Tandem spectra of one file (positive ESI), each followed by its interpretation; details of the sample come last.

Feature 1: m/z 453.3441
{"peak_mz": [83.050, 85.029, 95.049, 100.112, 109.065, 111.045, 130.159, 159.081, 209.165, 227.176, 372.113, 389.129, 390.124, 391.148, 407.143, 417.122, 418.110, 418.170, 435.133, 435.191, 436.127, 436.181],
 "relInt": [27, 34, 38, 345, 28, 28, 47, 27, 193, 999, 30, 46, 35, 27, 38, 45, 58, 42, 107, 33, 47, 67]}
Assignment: Tentative composition C24H45N4O4+. RT = 3.1 min.
Peaks: m/z 227.176 C12H23N2O2+; m/z 209.165 C12H21N2O+; m/z 130.159 C8H20N+; m/z 100.112 C6H14N+

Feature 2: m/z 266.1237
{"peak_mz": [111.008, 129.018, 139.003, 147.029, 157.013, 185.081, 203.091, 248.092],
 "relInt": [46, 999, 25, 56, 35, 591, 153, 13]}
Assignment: Tentatively 2-(2-butoxy-2-oxoethyl)-2-hydroxybutanedioic acid, CCCCOC(=O)CC(O)(CC(=O)O)C(=O)O (C10H16O7, [M+NH4]+). Class: Carboxylic acids and derivatives. RT = 4.4 min.
Peaks: m/z 203.091 C9H15O5+ (CH5NO2 lost); m/z 185.081 C9H13O4+ (CH7NO3 lost); m/z 147.029 C5H7O5+ (C5H13NO2 lost); m/z 129.018 C5H5O4+ (C5H15NO3 lost); m/z 111.008 C5H3O3+ (C5H17NO4 lost)
Chance of each structure for C10H16O7 [M+NH4]+: 2-(2-butoxy-2-oxoethyl)-2-hydroxybutanedioic acid, CCCCOC(=O)CC(O)(CC(=O)O)C(=O)O (0.60); other (0.40)

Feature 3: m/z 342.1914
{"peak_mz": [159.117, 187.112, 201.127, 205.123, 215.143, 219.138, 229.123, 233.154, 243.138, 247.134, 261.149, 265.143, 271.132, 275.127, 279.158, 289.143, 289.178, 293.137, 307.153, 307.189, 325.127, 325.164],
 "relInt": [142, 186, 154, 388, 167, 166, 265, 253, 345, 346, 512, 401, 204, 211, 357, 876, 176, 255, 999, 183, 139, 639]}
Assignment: Ion C17H28NO6+, likely [M+NH4]+ of C17H24O6; structure open. RT = 6.8 min.
Peaks: m/z 265.143 C15H21O4+ (C2H7NO2 lost); m/z 261.149 C16H21O3+ (CH7NO3 lost); m/z 247.134 C15H19O3+ (C2H9NO3 lost); m/z 243.138 C16H19O2+ (CH9NO4 lost); m/z 233.154 C15H21O2+ (C2H7NO4 lost); m/z 229.123 C15H17O2+ (C2H11NO4 lost); m/z 219.138 C14H19O2+ (C3H9NO4 lost); m/z 215.143 C15H19O+ (C2H9NO5 lost); m/z 205.123 C13H17O2+ (C4H11NO4 lost); m/z 201.127 C14H17O+ (C3H11NO5 lost); m/z 187.112 C13H15O+ (C4H13NO5 lost); m/z 159.117 C12H15+ (C5H13NO6 lost)

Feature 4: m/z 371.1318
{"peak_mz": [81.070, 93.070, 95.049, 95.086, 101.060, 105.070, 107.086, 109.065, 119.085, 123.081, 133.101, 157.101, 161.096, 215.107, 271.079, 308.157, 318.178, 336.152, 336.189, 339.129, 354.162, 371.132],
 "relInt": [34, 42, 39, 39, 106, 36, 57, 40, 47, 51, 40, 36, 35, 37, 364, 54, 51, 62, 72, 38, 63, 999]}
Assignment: Ion C15H24NaO9+, likely [M+Na]+ of C15H24O9; structure open. RT = 7.1 min.
Peaks: m/z 371.132 C15H24NaO9+ precursor; m/z 271.079 C10H16NaO7+ (C5H8O2 lost); m/z 215.107 C14H15O2+ (CH9NaO7 lost); m/z 161.096 C11H13O+; m/z 157.101 C12H13+; m/z 133.101 C10H13+; m/z 123.081 C8H11O+; m/z 119.085 C9H11+; m/z 109.065 C7H9O+; m/z 107.086 C8H11+; m/z 105.070 C8H9+; m/z 101.060 C5H9O2+; m/z 95.086 C7H11+; m/z 95.049 C6H7O+; m/z 93.070 C7H9+; m/z 81.070 C6H9+

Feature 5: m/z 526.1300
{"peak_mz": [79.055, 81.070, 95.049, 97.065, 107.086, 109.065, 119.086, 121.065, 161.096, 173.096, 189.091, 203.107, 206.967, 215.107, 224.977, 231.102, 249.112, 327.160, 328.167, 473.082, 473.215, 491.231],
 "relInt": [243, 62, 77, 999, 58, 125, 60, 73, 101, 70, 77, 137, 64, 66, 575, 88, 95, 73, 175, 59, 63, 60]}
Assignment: Fragments with one fitting formula: 121.065 C8H9O+, 119.086 C9H11+, 109.065 C7H9O+, 107.086 C8H11+, 97.065 C6H9O+, 95.049 C6H7O+, 81.070 C6H9+, 79.055 C6H7+. Candidate ion formulas, none certain: C17H30NNaO14P+ (93% of fragment height). RT = 7.5 min

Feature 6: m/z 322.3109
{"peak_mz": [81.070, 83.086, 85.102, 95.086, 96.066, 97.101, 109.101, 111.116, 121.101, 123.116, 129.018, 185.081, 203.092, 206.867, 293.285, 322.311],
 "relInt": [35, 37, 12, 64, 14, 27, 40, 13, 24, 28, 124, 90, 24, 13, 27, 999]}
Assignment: Tentative composition C21H40NO+. This ion alone may not settle the call. RT = 11.9 min.
Peaks: m/z 322.311 C21H40NO+ precursor; m/z 293.285 C20H37O+ (CH3N lost); m/z 123.116 C9H15+ (C12H25NO lost); m/z 121.101 C9H13+; m/z 111.116 C8H15+; m/z 109.101 C8H13+; m/z 97.101 C7H13+; m/z 95.086 C7H11+; m/z 85.102 C6H13+; m/z 83.086 C6H11+; m/z 81.070 C6H9+

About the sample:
Source given for the study: environmental samples
MS platform: Q Exactive
Study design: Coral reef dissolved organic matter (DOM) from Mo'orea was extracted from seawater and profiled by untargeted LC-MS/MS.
Method: Q Exactive LC-MS/MS, PPL extract
Material: seawater DOM (PPL extract)
Setting: coral reef, Mo'orea
Data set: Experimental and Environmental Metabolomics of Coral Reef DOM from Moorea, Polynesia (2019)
